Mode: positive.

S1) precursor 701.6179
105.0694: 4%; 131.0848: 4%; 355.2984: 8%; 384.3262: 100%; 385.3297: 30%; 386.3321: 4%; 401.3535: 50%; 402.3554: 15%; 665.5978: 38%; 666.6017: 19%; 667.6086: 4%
Ion formula probably C44H81N2O4+. Retention 9.6 min.
Fragment ions: 384.3262 C26H42NO+; 401.3535 C26H45N2O+; 665.5978 C44H77N2O2+ loss of 2 H2O
Ranked candidates for C44H80N2O4 [M+H]+: CCCCCCC(O)CCCCCCCCCCC(=O)NCc1cccc(CNC(=O)CCCCCCCCCCC(O)CCCCCC)c1, p=28%; CCCCCCC(O)CCCCCCCCCCC(=O)NCc1ccc(CNC(=O)CCCCCCCCCCC(O)CCCCCC)cc1, p=17%; CCCCCCCC(O)CCCCCCCCCC(=O)NCc1cccc(CNC(=O)CCCCCCCCCC(O)CCCCCCC)c1, p=3%; something else, p=52%

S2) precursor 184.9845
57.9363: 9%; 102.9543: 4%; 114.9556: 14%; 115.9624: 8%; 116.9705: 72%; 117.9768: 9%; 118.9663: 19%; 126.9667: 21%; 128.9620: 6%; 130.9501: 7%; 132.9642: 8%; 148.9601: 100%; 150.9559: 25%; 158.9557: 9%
Likely inorganic or metal-containing ion. Retention 13.2 min.

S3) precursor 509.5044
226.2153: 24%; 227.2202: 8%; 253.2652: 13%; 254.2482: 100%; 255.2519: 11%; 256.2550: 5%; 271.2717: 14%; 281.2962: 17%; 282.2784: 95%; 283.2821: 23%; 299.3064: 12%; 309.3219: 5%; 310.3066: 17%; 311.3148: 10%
Tentatively N-[2-(tetradecanoylamino)ethyl]hexadecanamide, CCCCCCCCCCCCCCCC(=O)NCCNC(=O)CCCCCCCCCCCCC or a related isomer (C32H64N2O2, [M+H]+). Retention 11.2 min.
Fragment ions: 253.2652 C16H33N2+; 254.2482 C16H32NO+; 281.2962 C18H37N2+; 282.2784 C18H36NO+; 299.3064 C18H39N2O+
Ranked candidates for C32H64N2O2 [M+H]+: N-[2-(tetradecanoylamino)ethyl]hexadecanamide, CCCCCCCCCCCCCCCC(=O)NCCNC(=O)CCCCCCCCCCCCC, p=50%; something else, p=50%

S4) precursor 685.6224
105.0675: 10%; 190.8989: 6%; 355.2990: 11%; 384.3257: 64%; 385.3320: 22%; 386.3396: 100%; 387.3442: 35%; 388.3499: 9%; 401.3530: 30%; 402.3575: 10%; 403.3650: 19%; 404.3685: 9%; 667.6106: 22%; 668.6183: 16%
Ion formula probably C44H81N2O3+. Retention 11.0 min.
Fragment ions: 355.2990 C25H39O+; 384.3257 C26H42NO+; 401.3530 C26H45N2O+; 667.6106 C44H79N2O2+ loss of H2O; 668.6183 C44H80N2O2+•
Ranked candidates for C44H80N2O3 [M+H]+: CCCCCCCCCCCCCCCCCC(=O)NCc1cccc(CNC(=O)CCCCCCCCCCC(O)CCCCCC)c1, p=26%; something else, p=74%

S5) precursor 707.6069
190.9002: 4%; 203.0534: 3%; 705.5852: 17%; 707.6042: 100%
Ion formula probably C44H84ClN2S+. This scan alone may not settle the call. Retention 11.1 min.

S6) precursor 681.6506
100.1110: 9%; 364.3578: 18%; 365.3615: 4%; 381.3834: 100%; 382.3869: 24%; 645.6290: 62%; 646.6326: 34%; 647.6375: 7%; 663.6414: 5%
Tentatively CCCCCCC(O)CCCCCCCCCCC(=O)NCCCCCCNC(=O)CCCCCCCCCCC(O)CCCCCC or a related isomer (C42H84N2O4, [M+H]+). Retention 9.7 min.
Fragment ions: 364.3578 C24H46NO+; 381.3834 C24H49N2O+; 645.6290 C42H81N2O2+ loss of 2 H2O; 663.6414 C42H83N2O3+ loss of H2O
Ranked candidates for C42H84N2O4 [M+H]+: CCCCCCC(O)CCCCCCCCCCC(=O)NCCCCCCNC(=O)CCCCCCCCCCC(O)CCCCCC, p=51%; CCCCCCCCC(O)CCCCCCCCC(=O)NCCCCCCNC(=O)CCCCCCCCC(O)CCCCCCCC, p=4%; something else, p=45%

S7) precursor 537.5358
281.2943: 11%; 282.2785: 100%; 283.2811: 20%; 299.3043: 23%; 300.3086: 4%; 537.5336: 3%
Tentatively N-[2-(hexadecanoylamino)ethyl]hexadecanamide, CCCCCCCCCCCCCCCC(=O)NCCNC(=O)CCCCCCCCCCCCCCC or a related isomer (C34H68N2O2, [M+H]+). Retention 12.0 min.
Fragment ions: 281.2943 C18H37N2+; 282.2785 C18H36NO+; 299.3043 C18H39N2O+; 537.5336 C34H69N2O2+ precursor
Ranked candidates for C34H68N2O2 [M+H]+: N-[2-(hexadecanoylamino)ethyl]hexadecanamide, CCCCCCCCCCCCCCCC(=O)NCCNC(=O)CCCCCCCCCCCCCCC, p=68%; something else, p=32%

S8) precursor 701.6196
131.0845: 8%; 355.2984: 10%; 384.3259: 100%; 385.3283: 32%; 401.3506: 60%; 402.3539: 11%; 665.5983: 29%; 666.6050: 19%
Ion formula probably C44H81N2O4+. Retention 9.6 min.
Fragment ions: 384.3259 C26H42NO+; 665.5983 C44H77N2O2+ loss of 2 H2O; 666.6050 C44H78N2O2+•
Ranked candidates for C44H80N2O4 [M+H]+: CCCCCCC(O)CCCCCCCCCCC(=O)NCc1cccc(CNC(=O)CCCCCCCCCCC(O)CCCCCC)c1, p=28%; CCCCCCC(O)CCCCCCCCCCC(=O)NCc1ccc(CNC(=O)CCCCCCCCCCC(O)CCCCCC)cc1, p=17%; CCCCCCCC(O)CCCCCCCCCC(=O)NCc1cccc(CNC(=O)CCCCCCCCCC(O)CCCCCCC)c1, p=3%; something else, p=52%

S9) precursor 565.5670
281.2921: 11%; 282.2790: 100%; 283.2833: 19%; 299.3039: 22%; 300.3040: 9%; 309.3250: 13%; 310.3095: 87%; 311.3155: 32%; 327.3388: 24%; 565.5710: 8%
Tentatively N-[2-(hexadecanoylamino)ethyl]octadecanamide, CCCCCCCCCCCCCCCCCC(=O)NCCNC(=O)CCCCCCCCCCCCCCC or a related isomer (C36H72N2O2, [M+H]+). Retention 9.1 min.
Fragment ions: 282.2790 C18H36NO+; 309.3250 C20H41N2+; 310.3095 C20H40NO+; 327.3388 C20H43N2O+; 565.5710 C36H73N2O2+ precursor
Ranked candidates for C36H72N2O2 [M+H]+: N-[2-(hexadecanoylamino)ethyl]octadecanamide, CCCCCCCCCCCCCCCCCC(=O)NCCNC(=O)CCCCCCCCCCCCCCC, p=52%; something else, p=48%

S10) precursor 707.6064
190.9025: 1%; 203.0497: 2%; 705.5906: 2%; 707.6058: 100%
Ion formula probably C44H84ClN2S+. This scan alone may not settle the call. Retention 11.1 min.

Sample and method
Acquired on: maXis
Run type: blank
Method: C18 UHPLC, positive mode, maXis Impact
Study: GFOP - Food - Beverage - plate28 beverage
